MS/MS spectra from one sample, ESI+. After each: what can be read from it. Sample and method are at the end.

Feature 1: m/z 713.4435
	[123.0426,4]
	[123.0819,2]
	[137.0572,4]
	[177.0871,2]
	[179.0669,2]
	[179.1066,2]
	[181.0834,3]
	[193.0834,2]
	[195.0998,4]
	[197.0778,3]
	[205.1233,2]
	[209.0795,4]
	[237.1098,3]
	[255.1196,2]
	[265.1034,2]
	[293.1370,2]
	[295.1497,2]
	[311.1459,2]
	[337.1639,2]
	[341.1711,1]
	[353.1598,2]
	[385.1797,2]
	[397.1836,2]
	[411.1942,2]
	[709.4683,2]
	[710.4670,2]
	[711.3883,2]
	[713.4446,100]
C36H66NaO12+; most likely C36H66O12 as [M+Na]+. No structure assigned. This ion alone may not settle the call. (p = 0.73). Retention time: 429 s.
Peaks: 137.0572 C6H10NaO2+; 179.1066 C11H15O2+; 181.0834 C8H14NaO3+; 193.0834 C9H14NaO3+; 195.0998 C9H16NaO3+; 197.0778 C8H14NaO4+; 205.1233 C13H17O2+; 209.0795 C9H14NaO4+; 237.1098 C11H18NaO4+; 293.1370 C14H22NaO5+; 295.1497 C23H19+; 311.1459 C14H24NaO6+; 353.1598 C18H25O7+; 397.1836 C18H30NaO8+; 713.4446 C36H66NaO12+ (precursor)

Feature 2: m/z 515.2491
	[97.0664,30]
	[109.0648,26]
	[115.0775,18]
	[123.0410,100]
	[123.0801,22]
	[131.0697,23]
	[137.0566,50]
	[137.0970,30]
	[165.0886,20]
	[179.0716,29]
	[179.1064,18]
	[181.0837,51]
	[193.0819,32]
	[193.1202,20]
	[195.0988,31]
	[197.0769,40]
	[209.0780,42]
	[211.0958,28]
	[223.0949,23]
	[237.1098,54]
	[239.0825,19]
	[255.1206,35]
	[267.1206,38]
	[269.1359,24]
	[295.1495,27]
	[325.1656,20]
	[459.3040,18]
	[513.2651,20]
Small ions: 109.0648 C7H9O+. No formula scored well. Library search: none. Retention time: 465 s.

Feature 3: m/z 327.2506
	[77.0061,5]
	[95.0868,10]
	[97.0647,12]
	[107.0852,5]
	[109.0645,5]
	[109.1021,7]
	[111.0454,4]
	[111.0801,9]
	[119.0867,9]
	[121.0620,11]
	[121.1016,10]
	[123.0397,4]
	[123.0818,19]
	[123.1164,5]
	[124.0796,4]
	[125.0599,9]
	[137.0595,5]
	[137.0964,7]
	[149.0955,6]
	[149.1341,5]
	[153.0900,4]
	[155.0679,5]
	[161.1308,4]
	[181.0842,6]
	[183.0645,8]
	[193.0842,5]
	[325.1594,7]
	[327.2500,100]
Small ions: 125.0599 C7H9O2+, 121.1016 C9H13+, 107.0852 C8H11+, 97.0647 C6H9O+. No formula scored well. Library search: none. Retention time: 447 s.

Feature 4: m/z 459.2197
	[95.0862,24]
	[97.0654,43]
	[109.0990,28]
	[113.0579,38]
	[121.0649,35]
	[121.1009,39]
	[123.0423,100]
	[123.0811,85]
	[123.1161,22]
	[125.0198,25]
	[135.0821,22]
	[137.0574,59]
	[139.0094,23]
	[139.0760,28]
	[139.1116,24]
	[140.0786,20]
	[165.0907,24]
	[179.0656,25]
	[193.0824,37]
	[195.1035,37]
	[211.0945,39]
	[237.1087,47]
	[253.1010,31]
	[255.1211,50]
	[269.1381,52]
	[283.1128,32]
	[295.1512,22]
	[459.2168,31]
Small ions: 139.1116 C9H15O+, 139.0760 C8H11O2+, 121.1009 C9H13+, 121.0649 C8H9O+, 97.0654 C6H9O+, 95.0862 C7H11+. No formula scored well. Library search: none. Retention time: 436 s.

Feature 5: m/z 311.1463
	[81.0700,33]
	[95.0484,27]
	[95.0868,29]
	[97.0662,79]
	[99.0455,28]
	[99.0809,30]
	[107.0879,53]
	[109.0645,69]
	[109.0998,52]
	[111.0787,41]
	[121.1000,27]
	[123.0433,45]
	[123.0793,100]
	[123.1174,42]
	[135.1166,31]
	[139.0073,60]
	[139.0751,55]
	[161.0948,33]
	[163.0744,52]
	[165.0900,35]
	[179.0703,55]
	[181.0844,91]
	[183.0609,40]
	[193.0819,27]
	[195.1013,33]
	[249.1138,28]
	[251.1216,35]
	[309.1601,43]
Tentative composition C14H24NaO6+. Retention time: 417 s.

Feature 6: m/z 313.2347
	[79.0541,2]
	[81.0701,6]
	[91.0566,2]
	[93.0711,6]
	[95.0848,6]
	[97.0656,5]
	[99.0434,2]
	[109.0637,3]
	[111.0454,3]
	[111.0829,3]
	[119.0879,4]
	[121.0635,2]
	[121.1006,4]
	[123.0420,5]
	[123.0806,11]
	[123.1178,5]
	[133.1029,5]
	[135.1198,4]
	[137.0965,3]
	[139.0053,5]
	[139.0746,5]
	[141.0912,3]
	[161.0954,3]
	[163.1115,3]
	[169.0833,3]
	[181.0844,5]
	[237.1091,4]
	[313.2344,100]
Small ions: 81.0701 C6H9+, 79.0541 C6H7+. No formula scored well. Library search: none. Retention time: 419 s.

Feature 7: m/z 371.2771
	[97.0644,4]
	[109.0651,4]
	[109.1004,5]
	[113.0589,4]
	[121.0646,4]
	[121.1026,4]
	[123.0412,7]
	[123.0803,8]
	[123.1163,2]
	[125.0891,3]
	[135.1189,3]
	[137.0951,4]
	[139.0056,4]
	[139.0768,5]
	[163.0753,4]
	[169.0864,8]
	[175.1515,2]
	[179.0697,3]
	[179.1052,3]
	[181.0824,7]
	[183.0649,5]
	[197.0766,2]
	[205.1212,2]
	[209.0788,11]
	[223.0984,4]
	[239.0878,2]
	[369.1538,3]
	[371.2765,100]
Small ions: 169.0864 C9H13O3+, 121.0646 C8H9O+, 109.0651 C7H9O+. No formula scored well. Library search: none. Retention time: 453 s.

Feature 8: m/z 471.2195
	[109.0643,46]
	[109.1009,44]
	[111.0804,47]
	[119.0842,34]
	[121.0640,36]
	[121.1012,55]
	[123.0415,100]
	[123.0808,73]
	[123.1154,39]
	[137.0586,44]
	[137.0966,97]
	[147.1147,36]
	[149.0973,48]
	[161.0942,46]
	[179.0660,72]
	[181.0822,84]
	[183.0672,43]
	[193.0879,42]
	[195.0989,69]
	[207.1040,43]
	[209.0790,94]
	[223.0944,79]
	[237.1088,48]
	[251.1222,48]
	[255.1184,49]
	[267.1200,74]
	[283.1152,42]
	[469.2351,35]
Mass differences fit C12H20O10 to 147.1147. Small ions: 137.0966 C9H13O+, 121.1012 C9H13+, 111.0804 C7H11O+, 109.1009 C8H13+. No formula scored well. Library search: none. Retention time: 465 s.

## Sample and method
Source given for the study: food metagenome
Instrument: maXis
Run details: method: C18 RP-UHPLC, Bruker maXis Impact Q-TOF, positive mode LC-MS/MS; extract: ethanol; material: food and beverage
Title: Global Foodomics dataset 3500
